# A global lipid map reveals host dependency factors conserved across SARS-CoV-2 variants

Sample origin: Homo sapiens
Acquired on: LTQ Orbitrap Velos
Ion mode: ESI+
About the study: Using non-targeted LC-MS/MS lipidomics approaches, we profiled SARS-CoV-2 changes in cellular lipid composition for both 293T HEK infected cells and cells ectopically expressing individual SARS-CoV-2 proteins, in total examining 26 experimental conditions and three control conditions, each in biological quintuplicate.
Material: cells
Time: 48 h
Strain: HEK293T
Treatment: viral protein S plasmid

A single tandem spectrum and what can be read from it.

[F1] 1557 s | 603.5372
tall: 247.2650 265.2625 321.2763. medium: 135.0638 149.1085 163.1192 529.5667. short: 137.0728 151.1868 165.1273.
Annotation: Tentative composition C39H71O4+. A better scan would help confirm this. Much of the strong signal is not assigned to this ion.
